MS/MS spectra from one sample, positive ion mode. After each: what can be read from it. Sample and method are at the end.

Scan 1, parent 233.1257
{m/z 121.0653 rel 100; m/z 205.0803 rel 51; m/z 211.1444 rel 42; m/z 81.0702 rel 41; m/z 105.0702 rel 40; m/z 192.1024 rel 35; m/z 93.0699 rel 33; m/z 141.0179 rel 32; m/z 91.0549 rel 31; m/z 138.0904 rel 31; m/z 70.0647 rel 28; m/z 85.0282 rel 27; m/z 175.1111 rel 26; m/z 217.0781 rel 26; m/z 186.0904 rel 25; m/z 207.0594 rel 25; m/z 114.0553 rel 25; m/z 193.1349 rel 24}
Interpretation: The ion is C11H18N2NaO2+. This ion alone may not settle the call. Retention time: 531 s.

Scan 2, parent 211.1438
{m/z 70.0651 rel 100 ion C4H8N+; m/z 151.0756 rel 80 ion C9H11O2+; m/z 91.0544 rel 41 ion C7H7+; m/z 119.0494 rel 39 ion C8H7O+; m/z 211.1448 rel 32 ion precursor; m/z 84.9596 rel 23; m/z 86.0967 rel 19 ion C5H12N+; m/z 193.0772 rel 16; m/z 114.0916 rel 15 ion C6H12NO+; m/z 183.1492 rel 13 ion C10H19N2O+; m/z 107.0496 rel 12 ion C7H7O+; m/z 138.1284 rel 9 ion C9H16N+; m/z 152.0781 rel 9; m/z 154.0742 rel 8; m/z 98.0601 rel 7 ion C5H8NO+; m/z 95.0495 rel 7 ion C6H7O+; m/z 71.0685 rel 7; m/z 125.0235 rel 5}
Interpretation: [M+H]+ of C11H18N2O2; a weak lead is Cyclo(proline-leucine), CC(C)CC1NC(=O)C2CCCN2C1=O or something close to it. Likely class: Carboxylic acids and derivatives. (p = 0.52). Retention time: 463 s.
Possible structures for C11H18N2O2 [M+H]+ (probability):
  19% Cyclo(proline-leucine), CC(C)CC1NC(=O)C2CCCN2C1=O
  81% none of these

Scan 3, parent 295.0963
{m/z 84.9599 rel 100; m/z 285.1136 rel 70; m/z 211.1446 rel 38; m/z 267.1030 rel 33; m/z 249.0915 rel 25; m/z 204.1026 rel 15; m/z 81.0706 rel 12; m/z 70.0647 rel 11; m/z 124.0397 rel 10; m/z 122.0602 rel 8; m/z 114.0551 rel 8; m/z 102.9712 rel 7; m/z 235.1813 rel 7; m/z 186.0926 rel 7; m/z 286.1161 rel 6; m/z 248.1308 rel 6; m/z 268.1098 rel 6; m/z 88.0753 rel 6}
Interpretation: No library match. Formula: undetermined. Neutral losses: CO to 267.1030, CH2O2 to 249.0915. Small ions: 124.0397 C6H6NO2+, 122.0602 C7H8NO+, 114.0551 C5H8NO2+, 88.0753 C4H10NO+, 81.0706 C6H9+, 70.0647 C4H8N+. Retention time: 506 s.

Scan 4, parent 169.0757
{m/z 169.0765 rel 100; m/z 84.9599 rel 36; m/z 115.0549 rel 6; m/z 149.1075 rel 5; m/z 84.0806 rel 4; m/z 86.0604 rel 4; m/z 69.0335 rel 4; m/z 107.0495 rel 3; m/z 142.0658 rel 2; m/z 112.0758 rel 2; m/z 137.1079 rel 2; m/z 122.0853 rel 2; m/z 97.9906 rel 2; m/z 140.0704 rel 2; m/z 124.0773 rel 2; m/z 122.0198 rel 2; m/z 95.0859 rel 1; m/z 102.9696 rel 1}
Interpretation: Ion formula probably C11H9N2+. A better scan would help confirm this. Retention time: 436 s.

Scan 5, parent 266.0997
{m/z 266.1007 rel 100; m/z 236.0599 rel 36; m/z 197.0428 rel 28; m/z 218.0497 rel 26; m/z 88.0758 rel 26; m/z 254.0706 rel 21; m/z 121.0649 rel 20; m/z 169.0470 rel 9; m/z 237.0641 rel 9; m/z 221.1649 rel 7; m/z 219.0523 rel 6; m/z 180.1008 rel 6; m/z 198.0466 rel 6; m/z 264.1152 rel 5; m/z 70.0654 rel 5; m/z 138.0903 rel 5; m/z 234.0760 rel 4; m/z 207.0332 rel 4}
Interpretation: Ion formula probably C11H17NNaO5+. This ion alone may not settle the call. Retention time: 443 s.

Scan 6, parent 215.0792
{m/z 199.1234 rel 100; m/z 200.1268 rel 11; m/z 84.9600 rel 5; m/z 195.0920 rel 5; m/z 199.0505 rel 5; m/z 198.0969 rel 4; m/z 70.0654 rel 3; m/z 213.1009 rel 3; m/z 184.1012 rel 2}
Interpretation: The ion is C10H12N2NaO2+. This ion alone may not settle the call. Some main peaks are unassigned, so the spectrum may be mixed. Retention time: 450 s.

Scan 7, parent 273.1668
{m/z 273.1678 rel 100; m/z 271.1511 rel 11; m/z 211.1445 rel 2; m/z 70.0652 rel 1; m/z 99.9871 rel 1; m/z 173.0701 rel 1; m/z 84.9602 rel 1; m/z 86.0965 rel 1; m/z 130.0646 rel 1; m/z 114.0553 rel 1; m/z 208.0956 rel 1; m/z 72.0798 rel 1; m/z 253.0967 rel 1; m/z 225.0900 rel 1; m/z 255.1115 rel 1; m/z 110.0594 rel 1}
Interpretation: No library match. Formula: undetermined. Small ions: 86.0965 C5H12N+, 70.0652 C4H8N+. Retention time: 547 s.

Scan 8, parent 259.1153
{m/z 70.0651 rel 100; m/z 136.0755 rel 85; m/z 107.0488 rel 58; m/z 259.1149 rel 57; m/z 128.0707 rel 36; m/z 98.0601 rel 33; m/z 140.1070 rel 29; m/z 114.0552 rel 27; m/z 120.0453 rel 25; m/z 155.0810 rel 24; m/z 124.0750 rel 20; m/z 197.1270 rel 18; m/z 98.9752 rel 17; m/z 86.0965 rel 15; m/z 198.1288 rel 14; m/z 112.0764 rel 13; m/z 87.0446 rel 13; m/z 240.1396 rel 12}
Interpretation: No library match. Formula: undetermined. Small ions: 140.1070 C8H14NO+, 128.0707 C6H10NO2+, 114.0552 C5H8NO2+, 112.0764 C6H10NO+, 98.0601 C5H8NO+, 87.0446 C4H7O2+, 86.0965 C5H12N+, 70.0651 C4H8N+. Commonly read as 86.0965 (leucine or isoleucine immonium), 70.0651 (proline immonium), though other structures fit. Retention time: 407 s.

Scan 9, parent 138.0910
{m/z 120.0446 rel 100; m/z 92.0497 rel 77 ion C6H6N+; m/z 65.0385 rel 19 ion C5H5+; m/z 96.0446 rel 11 ion C5H6NO+; m/z 121.0483 rel 8; m/z 93.0529 rel 5; m/z 91.0543 rel 3; m/z 121.0646 rel 3; m/z 93.0703 rel 3; m/z 94.0652 rel 2; m/z 81.0336 rel 2; m/z 112.0390 rel 2; m/z 103.0539 rel 2; m/z 105.0458 rel 2}
Interpretation: The ion is C8H12NO+. (p = 0.99). Retention time: 427 s.

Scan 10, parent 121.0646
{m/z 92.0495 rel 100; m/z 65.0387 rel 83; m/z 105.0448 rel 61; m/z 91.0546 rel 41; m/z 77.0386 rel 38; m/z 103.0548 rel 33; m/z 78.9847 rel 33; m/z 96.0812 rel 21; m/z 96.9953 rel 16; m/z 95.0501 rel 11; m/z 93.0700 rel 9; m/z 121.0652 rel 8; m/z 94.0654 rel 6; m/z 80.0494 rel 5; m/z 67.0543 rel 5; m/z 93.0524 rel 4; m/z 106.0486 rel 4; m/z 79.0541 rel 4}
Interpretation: The ion is C8H9O+. Some main peaks are unassigned, so the spectrum may be mixed. Retention time: 523 s.

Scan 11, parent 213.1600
{m/z 86.0966 rel 100 ion C5H12N+; m/z 72.0808 rel 60 ion C4H10N+; m/z 70.0650 rel 50 ion C4H8N+; m/z 186.1028 rel 28; m/z 140.1436 rel 25 ion C9H18N+; m/z 211.0872 rel 24; m/z 211.1445 rel 23; m/z 114.0913 rel 18 ion C6H12NO+; m/z 98.0603 rel 16 ion C5H8NO+; m/z 84.9601 rel 15; m/z 100.0761 rel 11 ion C5H10NO+; m/z 183.1490 rel 11 ion C10H19N2O+; m/z 193.0765 rel 11; m/z 138.1277 rel 10 ion C9H16N+; m/z 213.1600 rel 7 ion precursor; m/z 87.1002 rel 6; m/z 84.0810 rel 6 ion C5H10N+; m/z 69.0697 rel 6 ion C5H9+}
Interpretation: Ion formula probably C11H21N2O2+. Likely class: Carboxylic acids and derivatives. (p = 0.90). Retention time: 518 s.

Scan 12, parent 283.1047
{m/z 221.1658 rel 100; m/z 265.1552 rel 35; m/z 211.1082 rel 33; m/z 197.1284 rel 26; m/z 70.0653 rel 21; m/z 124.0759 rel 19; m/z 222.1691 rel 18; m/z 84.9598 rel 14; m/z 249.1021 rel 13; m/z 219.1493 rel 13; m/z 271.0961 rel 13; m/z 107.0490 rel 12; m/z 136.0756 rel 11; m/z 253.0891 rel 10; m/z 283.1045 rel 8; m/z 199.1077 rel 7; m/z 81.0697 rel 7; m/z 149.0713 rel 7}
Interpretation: The ion is C14H16N2NaO3+. This ion alone may not settle the call. Some main peaks are unassigned, so the spectrum may be mixed. Retention time: 391 s.

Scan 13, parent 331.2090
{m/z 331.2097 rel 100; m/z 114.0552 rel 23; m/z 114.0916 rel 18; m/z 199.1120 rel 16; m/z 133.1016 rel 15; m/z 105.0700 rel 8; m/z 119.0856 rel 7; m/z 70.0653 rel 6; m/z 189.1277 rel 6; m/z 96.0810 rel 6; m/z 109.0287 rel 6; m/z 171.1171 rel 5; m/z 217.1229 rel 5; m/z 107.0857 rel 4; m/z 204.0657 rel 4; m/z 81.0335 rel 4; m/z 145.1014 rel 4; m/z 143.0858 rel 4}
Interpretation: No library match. Formula: undetermined. Small ions: 171.1171 C13H15+, 145.1014 C11H13+, 143.0858 C11H11+, 133.1016 C10H13+, 119.0856 C9H11+, 114.0916 C6H12NO+, 114.0552 C5H8NO2+, 109.0287 C6H5O2+, 107.0857 C8H11+, 105.0700 C8H9+, 96.0810 C6H10N+, 81.0335 C5H5O+, 70.0653 C4H8N+. Commonly read as 70.0653 (proline immonium), though other structures fit. Retention time: 651 s.

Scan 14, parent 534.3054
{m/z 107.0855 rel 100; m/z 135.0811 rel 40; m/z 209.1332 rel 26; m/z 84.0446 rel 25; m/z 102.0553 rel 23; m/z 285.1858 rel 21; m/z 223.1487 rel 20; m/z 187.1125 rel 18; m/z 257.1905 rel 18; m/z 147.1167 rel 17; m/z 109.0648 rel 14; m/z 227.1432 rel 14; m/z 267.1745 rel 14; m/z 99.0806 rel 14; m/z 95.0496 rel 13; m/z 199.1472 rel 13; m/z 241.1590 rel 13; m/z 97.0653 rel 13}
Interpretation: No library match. Candidate ion formulas, none certain: C29H44NO8+ (score 0.86, explains 92%). If C29H44NO8+: main product ions: 285.1858 C19H25O2+, 267.1745 C19H23O+, 257.1905 C18H25O+, 241.1590 C17H21O+, 227.1432 C16H19O+, 223.1487 C17H19+, 209.1332 C16H17+, 187.1125 C13H15O+, 147.1167 C11H15+, 135.0811 C9H11O+, 109.0648 C7H9O+, 107.0855 C8H11+, 99.0806 C6H11O+, 97.0653 C6H9O+, 95.0496 C6H7O+. Retention time: 664 s.

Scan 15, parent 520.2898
{m/z 233.1177 rel 100 ion C14H17O3+; m/z 109.0658 rel 86 ion C7H9O+; m/z 133.1010 rel 85 ion C10H13+; m/z 84.0446 rel 68; m/z 199.1494 rel 50 ion C15H19+; m/z 189.1270 rel 49 ion C13H17O+; m/z 135.0804 rel 46 ion C9H11O+; m/z 187.1124 rel 46 ion C13H15O+; m/z 107.0856 rel 41 ion C8H11+; m/z 209.1347 rel 40; m/z 97.0650 rel 39 ion C6H9O+; m/z 70.0647 rel 37; m/z 223.1497 rel 36; m/z 256.1186 rel 35 ion C12H18NO5+; m/z 241.1593 rel 35 ion C17H21O+; m/z 102.0548 rel 34; m/z 292.1188 rel 34 ion C15H18NO5+; m/z 217.1232 rel 32 ion C14H17O2+}
Interpretation: Ion formula probably C28H42NO8+. (p = 0.67). Retention time: 626 s.

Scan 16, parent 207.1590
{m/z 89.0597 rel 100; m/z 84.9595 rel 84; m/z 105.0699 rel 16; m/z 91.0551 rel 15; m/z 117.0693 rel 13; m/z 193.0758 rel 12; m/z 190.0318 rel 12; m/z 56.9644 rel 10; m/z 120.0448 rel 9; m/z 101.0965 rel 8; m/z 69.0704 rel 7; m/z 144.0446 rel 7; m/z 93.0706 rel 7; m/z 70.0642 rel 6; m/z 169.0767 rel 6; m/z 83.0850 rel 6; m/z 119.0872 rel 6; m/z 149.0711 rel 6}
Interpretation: C10H23O4+; most likely C10H22O4 as [M+H]+. No structure assigned. Some main peaks are unassigned, so the spectrum may be mixed. Retention time: 657 s.

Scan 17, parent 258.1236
{m/z 120.0812 rel 100 ion C8H10N+; m/z 230.1297 rel 72 ion C13H16N3O+; m/z 186.0919 rel 60 ion C12H12NO+; m/z 258.1239 rel 55 ion precursor; m/z 213.1030 rel 53 ion C13H13N2O+; m/z 120.0440 rel 32 ion C7H6NO+; m/z 70.0652 rel 25 ion C4H8N+; m/z 231.1329 rel 21; m/z 84.0447 rel 19 ion C4H6NO+; m/z 111.0558 rel 17 ion C5H7N2O+; m/z 91.0556 rel 15; m/z 239.1182 rel 14; m/z 175.0874 rel 12 ion C10H11N2O+; m/z 121.0654 rel 12 ion C8H9O+; m/z 72.0811 rel 11 ion C4H10N+; m/z 236.9470 rel 11; m/z 121.0839 rel 11; m/z 136.0749 rel 9}
Interpretation: C14H16N3O2+; most likely C14H15N3O2 as [M+H]+. No structure assigned. Likely class: Carboxylic acids and derivatives. (p = 0.79). Retention time: 421 s.
Possible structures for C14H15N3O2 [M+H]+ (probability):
  12% 3-[(2R,5R)-5-benzyl-3,6-dioxopiperazin-2-yl]propanenitrile, N#CCCC1NC(=O)C(Cc2ccccc2)NC1=O
  88% none of these

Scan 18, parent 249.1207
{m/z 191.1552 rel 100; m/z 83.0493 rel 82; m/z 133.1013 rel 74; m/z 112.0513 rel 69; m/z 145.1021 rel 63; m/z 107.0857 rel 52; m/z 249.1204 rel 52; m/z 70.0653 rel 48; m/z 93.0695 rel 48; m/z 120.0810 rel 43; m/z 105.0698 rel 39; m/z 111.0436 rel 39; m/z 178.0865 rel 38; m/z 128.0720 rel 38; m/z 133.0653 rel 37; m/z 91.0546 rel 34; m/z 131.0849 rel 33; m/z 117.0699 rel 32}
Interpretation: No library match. Formula: undetermined. Small ions: 120.0810 C8H10N+, 107.0857 C8H11+, 105.0698 C8H9+, 93.0695 C7H9+, 91.0546 C7H7+, 83.0493 C5H7O+, 70.0653 C4H8N+. Commonly read as 120.0810 (phenylalanine immonium), 91.0546 (benzyl or tropylium), 70.0653 (proline immonium), though other structures fit. Retention time: 661 s.

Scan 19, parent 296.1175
{m/z 246.0814 rel 100 ion C11H12N5S+; m/z 194.0498 rel 73 ion C7H8N5S+; m/z 263.0836 rel 50 ion C11H13N5OS+•; m/z 212.0603 rel 39 ion C7H10N5OS+; m/z 260.0966 rel 25 ion C12H14N5S+; m/z 278.1071 rel 21 ion C12H16N5OS+; m/z 231.0703 rel 21 ion C11H11N4S+; m/z 197.0367 rel 16 ion C6H7N5OS+•; m/z 214.1089 rel 15 ion C11H12N5+; m/z 247.0842 rel 15; m/z 165.0229 rel 13 ion C6H5N4S+; m/z 245.0735 rel 13 ion C11H11N5S+•; m/z 216.0886 rel 13 ion C10H10N5O+; m/z 179.0390 rel 12 ion C7H7N4S+; m/z 96.0809 rel 11 ion C6H10N+; m/z 264.0900 rel 11; m/z 248.0965 rel 11 ion C11H14N5S+; m/z 232.1196 rel 10 ion C11H14N5O+}
Interpretation: Ion formula probably C12H18N5O2S+. (p = 0.81). Retention time: 454 s.

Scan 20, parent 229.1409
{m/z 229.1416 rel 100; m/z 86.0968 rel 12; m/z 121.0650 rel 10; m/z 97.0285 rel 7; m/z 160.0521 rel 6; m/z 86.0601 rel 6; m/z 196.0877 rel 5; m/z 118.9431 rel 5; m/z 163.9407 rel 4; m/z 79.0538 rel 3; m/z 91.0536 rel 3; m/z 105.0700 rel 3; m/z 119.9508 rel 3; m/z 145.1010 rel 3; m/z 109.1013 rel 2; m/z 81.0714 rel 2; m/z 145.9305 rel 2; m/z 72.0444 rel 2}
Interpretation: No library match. Formula: undetermined. Small ions: 86.0968 C5H12N+. Commonly read as 86.0968 (leucine or isoleucine immonium), though other structures fit. Retention time: 656 s.

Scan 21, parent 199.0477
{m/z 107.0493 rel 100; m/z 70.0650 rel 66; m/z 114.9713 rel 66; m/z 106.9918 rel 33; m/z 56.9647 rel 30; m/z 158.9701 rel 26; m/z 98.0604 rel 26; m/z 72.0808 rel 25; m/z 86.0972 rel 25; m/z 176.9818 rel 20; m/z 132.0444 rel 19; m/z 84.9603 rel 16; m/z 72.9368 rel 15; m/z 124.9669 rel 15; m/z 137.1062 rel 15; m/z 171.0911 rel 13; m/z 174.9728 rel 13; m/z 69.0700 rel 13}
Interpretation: The ion is C9H8N2NaO2+. This ion alone may not settle the call. Some main peaks are unassigned, so the spectrum may be mixed. Retention time: 465 s.

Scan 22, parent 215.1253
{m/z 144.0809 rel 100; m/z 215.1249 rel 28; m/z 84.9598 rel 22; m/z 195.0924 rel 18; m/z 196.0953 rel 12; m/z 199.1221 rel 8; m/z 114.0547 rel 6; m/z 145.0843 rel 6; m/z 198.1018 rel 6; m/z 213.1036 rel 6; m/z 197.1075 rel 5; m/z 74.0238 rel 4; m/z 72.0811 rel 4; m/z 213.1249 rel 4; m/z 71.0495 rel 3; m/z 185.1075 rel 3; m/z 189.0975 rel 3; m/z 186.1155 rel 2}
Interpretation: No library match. Formula: undetermined. Retention time: 414 s.

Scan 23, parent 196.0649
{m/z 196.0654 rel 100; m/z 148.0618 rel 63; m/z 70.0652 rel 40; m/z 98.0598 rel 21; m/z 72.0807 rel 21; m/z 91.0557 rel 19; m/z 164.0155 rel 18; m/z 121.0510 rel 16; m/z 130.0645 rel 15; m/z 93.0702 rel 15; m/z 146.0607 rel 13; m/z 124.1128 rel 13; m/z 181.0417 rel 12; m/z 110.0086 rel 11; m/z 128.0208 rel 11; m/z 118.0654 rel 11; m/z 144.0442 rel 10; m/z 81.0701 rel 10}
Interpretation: C7H10N5S+; most likely C7H9N5S as [M+H]+. No structure assigned. Retention time: 718 s.

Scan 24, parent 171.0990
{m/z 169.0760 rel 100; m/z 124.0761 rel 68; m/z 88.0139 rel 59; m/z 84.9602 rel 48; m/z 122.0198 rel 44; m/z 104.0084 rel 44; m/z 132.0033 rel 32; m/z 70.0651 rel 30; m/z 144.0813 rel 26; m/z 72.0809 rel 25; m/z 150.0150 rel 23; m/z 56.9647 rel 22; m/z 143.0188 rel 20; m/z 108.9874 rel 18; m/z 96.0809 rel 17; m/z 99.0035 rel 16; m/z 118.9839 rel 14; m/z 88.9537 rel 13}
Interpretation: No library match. Formula: undetermined. Small ions: 124.0761 C7H10NO+, 96.0809 C6H10N+. Retention time: 409 s.

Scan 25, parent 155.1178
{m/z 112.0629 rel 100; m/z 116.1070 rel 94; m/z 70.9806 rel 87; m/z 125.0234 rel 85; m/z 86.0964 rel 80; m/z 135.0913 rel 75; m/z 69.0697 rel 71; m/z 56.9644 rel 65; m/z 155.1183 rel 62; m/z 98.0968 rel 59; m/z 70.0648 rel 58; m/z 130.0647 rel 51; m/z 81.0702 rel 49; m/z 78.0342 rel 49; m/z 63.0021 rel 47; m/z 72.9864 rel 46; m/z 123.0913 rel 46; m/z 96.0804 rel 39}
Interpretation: C8H15N2O+; most likely C8H14N2O as [M+H]+. No structure assigned. Retention time: 485 s.

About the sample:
Organism: Streptomyces
Instrument: maXis
Preparation in this study: Cultures grown in DMBgly, KsB, MM9 or R4 media; extracts analysed by LC-MS/MS on a maXis qTOF.
Medium: R4
Strain: DH12
Study: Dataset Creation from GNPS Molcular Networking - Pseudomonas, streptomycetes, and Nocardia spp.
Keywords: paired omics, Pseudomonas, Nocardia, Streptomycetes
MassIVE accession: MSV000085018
